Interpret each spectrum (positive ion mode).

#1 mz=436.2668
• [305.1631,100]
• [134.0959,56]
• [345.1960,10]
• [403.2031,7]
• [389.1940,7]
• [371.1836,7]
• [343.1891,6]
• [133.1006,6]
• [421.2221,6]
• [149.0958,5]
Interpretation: Low-mass fragments fit 134.0959 C9H12N+, 133.1006 C10H13+. Formula: undetermined. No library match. Elutes at 9.4 min.

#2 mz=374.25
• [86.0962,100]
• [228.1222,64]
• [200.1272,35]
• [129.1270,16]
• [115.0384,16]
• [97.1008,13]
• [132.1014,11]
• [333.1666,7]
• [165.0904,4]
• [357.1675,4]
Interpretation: Low-mass fragments fit 132.1014 C6H14NO2+, 129.1270 C8H17O+, 115.0384 C5H7O3+, 97.1008 C7H13+, 86.0962 C5H12N+. Possible markers: 86.0962 (leucine or isoleucine immonium). Formula: undetermined. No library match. Elutes at 9.2 min.

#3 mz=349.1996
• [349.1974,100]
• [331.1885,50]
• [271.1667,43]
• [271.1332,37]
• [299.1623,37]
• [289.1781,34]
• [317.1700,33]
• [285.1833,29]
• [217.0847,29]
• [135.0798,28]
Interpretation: Low-mass fragments fit 135.0798 C9H11O+. Formula: undetermined. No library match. Elutes at 8.9 min.

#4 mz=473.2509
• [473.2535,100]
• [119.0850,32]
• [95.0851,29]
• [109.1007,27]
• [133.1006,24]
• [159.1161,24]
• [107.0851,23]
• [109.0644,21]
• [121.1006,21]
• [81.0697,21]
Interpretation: Low-mass fragments fit 159.1161 C12H15+, 133.1006 C10H13+, 121.1006 C9H13+, 119.0850 C9H11+, 109.1007 C8H13+, 109.0644 C7H9O+, 107.0851 C8H11+, 95.0851 C7H11+, 81.0697 C6H9+. Formula: undetermined. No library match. Elutes at 9.6 min.

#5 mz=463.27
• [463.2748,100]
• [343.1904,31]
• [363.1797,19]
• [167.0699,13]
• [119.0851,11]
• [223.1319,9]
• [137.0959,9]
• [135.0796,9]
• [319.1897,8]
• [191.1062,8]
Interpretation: Low-mass fragments fit 167.0699 C9H11O3+, 137.0959 C9H13O+, 135.0796 C9H11O+, 119.0851 C9H11+. Formula: undetermined. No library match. Elutes at 9.0 min.

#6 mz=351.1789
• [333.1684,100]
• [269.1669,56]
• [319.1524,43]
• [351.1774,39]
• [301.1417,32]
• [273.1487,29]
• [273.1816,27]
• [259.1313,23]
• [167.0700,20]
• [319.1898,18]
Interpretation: Low-mass fragments fit 167.0700 C9H11O3+. Formula: undetermined. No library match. Elutes at 9.3 min.

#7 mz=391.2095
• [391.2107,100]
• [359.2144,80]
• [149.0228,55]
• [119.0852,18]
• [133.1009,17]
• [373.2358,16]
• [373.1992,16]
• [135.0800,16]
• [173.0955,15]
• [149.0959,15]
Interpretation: Low-mass fragments fit 149.0959 C10H13O+, 135.0800 C9H11O+, 133.1009 C10H13+, 119.0852 C9H11+. Formula: undetermined. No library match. Elutes at 9.2 min.

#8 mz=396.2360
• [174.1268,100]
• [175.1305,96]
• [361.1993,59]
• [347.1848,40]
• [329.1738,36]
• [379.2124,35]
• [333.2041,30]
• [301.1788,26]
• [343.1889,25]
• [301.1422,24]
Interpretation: Low-mass fragments fit 174.1268 C12H16N+. Formula: undetermined. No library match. Elutes at 8.7 min.

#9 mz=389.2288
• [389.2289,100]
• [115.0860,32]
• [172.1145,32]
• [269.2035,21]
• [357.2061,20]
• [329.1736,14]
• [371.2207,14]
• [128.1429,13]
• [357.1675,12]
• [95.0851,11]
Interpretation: Low-mass fragments fit 128.1429 C8H18N+, 115.0860 C5H11N2O+, 95.0851 C7H11+. Formula: undetermined. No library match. Elutes at 9.4 min.

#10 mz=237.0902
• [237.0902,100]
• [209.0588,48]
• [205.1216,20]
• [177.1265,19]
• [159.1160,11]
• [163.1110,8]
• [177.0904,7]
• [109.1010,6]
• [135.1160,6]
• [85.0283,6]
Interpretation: Low-mass fragments fit 163.1110 C11H15O+, 159.1160 C12H15+, 109.1010 C8H13+, 85.0283 C4H5O2+. Formula: undetermined. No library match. Elutes at 9.1 min.

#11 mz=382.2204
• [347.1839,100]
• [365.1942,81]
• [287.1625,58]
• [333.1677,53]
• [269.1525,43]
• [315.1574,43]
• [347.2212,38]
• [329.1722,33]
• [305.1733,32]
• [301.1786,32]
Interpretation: Formula: undetermined. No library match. Elutes at 8.7 min.

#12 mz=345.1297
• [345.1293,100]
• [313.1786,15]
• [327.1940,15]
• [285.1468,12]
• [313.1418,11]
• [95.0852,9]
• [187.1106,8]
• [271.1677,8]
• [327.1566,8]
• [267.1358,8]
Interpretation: Low-mass fragments fit 95.0852 C7H11+. Formula: undetermined. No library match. Elutes at 9.5 min.

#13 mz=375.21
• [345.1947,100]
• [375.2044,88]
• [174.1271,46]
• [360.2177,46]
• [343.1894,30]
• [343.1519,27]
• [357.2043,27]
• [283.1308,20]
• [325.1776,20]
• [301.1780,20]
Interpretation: Low-mass fragments fit 174.1271 C12H16N+. Formula: undetermined. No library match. Elutes at 9.8 min.

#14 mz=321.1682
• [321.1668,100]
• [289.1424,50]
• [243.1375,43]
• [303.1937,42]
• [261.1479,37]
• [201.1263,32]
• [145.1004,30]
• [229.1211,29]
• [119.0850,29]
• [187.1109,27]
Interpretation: Low-mass fragments fit 145.1004 C11H13+, 119.0850 C9H11+. Formula: undetermined. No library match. Elutes at 9.0 min.

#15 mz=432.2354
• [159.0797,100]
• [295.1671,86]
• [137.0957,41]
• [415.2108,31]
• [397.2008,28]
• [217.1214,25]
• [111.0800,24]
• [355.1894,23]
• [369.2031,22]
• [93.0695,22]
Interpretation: Low-mass fragments fit 137.0957 C9H13O+, 111.0800 C7H11O+, 93.0695 C7H9+. Formula: undetermined. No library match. Elutes at 9.5 min.

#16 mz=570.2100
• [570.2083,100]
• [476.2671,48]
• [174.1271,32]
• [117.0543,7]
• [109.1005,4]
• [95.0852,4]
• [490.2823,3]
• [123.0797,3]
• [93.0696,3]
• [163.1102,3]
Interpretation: Low-mass fragments fit 174.1271 C12H16N+, 123.0797 C8H11O+, 117.0543 C5H9O3+, 109.1005 C8H13+, 95.0852 C7H11+, 93.0696 C7H9+. Formula: undetermined. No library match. Elutes at 10.1 min.

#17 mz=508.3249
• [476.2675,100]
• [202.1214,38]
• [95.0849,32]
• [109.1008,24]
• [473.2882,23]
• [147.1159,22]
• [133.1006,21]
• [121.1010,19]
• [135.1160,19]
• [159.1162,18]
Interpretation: Low-mass fragments fit 159.1162 C12H15+, 147.1159 C11H15+, 135.1160 C10H15+, 133.1006 C10H13+, 121.1010 C9H13+, 109.1008 C8H13+, 95.0849 C7H11+. Formula: undetermined. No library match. Elutes at 9.9 min.

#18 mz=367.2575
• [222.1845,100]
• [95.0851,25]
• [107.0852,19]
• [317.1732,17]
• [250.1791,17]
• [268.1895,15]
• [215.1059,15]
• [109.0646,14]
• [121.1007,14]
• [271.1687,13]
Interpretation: Low-mass fragments fit 121.1007 C9H13+, 109.0646 C7H9O+, 107.0852 C8H11+, 95.0851 C7H11+. Formula: undetermined. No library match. Elutes at 8.9 min.

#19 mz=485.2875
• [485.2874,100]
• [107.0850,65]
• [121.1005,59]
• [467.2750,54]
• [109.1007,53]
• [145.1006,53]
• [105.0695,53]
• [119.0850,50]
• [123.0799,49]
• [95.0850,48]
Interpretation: Low-mass fragments fit 145.1006 C11H13+, 123.0799 C8H11O+, 121.1005 C9H13+, 119.0850 C9H11+, 109.1007 C8H13+, 107.0850 C8H11+, 105.0695 C8H9+, 95.0850 C7H11+. Formula: undetermined. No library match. Elutes at 9.8 min.

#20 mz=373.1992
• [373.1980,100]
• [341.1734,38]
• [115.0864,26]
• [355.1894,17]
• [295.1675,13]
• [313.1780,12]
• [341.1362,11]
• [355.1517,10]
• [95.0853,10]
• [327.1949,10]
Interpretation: Low-mass fragments fit 115.0864 C5H11N2O+, 95.0853 C7H11+. Formula: undetermined. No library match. Elutes at 8.9 min.

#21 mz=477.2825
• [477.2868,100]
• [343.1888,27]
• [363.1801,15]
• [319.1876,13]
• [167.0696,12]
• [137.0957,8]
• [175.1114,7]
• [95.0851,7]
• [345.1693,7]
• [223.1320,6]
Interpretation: Low-mass fragments fit 137.0957 C9H13O+, 95.0851 C7H11+. Formula: undetermined. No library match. Elutes at 9.4 min.

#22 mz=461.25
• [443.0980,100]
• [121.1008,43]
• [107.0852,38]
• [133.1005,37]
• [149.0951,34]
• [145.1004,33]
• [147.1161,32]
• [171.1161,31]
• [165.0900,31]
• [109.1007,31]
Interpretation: Low-mass fragments fit 171.1161 C13H15+, 149.0951 C10H13O+, 147.1161 C11H15+, 145.1004 C11H13+, 133.1005 C10H13+, 121.1008 C9H13+, 109.1007 C8H13+, 107.0852 C8H11+. Formula: undetermined. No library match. Elutes at 9.5 min.

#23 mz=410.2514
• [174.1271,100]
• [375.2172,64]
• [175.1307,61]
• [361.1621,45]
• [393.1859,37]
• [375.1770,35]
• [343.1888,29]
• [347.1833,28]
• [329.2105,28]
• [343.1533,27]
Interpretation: Low-mass fragments fit 174.1271 C12H16N+. Formula: undetermined. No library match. Elutes at 8.9 min.

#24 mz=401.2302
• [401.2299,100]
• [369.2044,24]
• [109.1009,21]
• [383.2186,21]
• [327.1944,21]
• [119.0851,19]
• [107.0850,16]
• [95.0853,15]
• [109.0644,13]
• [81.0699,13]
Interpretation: Low-mass fragments fit 119.0851 C9H11+, 109.1009 C8H13+, 109.0644 C7H9O+, 107.0850 C8H11+, 95.0853 C7H11+, 81.0699 C6H9+. Formula: undetermined. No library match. Elutes at 9.8 min.

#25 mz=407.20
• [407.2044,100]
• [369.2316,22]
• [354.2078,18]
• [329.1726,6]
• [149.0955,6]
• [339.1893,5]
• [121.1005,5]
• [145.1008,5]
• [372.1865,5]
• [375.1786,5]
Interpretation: Low-mass fragments fit 149.0955 C10H13O+, 145.1008 C11H13+, 121.1005 C9H13+. Formula: undetermined. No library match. Elutes at 9.0 min.

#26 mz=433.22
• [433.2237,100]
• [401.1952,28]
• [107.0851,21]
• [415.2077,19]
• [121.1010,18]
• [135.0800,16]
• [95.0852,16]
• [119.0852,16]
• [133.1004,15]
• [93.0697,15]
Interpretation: Low-mass fragments fit 135.0800 C9H11O+, 133.1004 C10H13+, 121.1010 C9H13+, 119.0852 C9H11+, 107.0851 C8H11+, 95.0852 C7H11+, 93.0697 C7H9+. Formula: undetermined. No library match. Elutes at 8.8 min.

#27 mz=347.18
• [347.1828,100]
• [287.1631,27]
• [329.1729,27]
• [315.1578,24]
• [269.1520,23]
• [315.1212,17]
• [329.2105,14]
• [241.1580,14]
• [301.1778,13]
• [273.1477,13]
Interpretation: Formula: undetermined. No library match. Elutes at 9.0 min.

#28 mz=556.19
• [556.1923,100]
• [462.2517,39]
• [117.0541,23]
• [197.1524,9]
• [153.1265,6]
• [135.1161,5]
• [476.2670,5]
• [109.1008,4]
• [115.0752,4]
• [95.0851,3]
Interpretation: Low-mass fragments fit 153.1265 C10H17O+, 135.1161 C10H15+, 117.0541 C5H9O3+, 115.0752 C6H11O2+, 109.1008 C8H13+, 95.0851 C7H11+. Formula: undetermined. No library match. Elutes at 9.6 min.

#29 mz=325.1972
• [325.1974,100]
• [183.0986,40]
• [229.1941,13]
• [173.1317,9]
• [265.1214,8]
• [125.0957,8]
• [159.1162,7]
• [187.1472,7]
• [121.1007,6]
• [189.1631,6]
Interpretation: Low-mass fragments fit 173.1317 C13H17+, 159.1162 C12H15+, 125.0957 C8H13O+, 121.1007 C9H13+. Formula: undetermined. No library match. Elutes at 9.6 min.

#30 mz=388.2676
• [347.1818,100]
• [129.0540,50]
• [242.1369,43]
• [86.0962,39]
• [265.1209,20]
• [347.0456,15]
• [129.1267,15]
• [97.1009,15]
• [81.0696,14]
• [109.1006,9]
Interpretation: Low-mass fragments fit 129.1267 C8H17O+, 129.0540 C6H9O3+, 109.1006 C8H13+, 97.1009 C7H13+, 86.0962 C5H12N+, 81.0696 C6H9+. Possible markers: 86.0962 (leucine or isoleucine immonium). Formula: undetermined. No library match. Elutes at 10.1 min.

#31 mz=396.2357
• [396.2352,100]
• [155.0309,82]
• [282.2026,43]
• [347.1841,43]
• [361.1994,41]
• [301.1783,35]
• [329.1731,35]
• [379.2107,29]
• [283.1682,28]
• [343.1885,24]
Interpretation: Formula: undetermined. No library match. Elutes at 9.2 min.

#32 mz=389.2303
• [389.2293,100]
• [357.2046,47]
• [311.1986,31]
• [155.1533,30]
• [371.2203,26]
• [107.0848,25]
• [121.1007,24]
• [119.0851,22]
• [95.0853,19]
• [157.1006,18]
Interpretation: Low-mass fragments fit 157.1006 C12H13+, 155.1533 C9H19N2+, 121.1007 C9H13+, 119.0851 C9H11+, 107.0848 C8H11+, 95.0853 C7H11+. Formula: undetermined. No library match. Elutes at 9.9 min.

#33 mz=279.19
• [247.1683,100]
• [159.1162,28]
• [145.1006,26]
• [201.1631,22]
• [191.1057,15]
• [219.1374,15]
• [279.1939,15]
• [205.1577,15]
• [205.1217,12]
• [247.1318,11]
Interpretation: Low-mass fragments fit 159.1162 C12H15+, 145.1006 C11H13+. Formula: undetermined. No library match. Elutes at 9.1 min.

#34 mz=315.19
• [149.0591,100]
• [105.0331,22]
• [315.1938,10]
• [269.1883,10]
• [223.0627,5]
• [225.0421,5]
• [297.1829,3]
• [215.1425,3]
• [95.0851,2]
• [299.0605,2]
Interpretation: Likely calcium adduct ion: CaC15H33NOS+. Estimated probability 0.52. Elutes at 9.9 min.

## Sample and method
Source given for the study: environmental samples
Acquired on: Q Exactive
Study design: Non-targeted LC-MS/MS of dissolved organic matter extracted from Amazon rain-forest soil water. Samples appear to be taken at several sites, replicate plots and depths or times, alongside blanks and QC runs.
Sample metadata: method: C18 reverse phase, positive mode, Q Exactive; material: soil dissolved organic matter; extract: solid phase extraction (PPL), methanol
Data set: Soil DOM
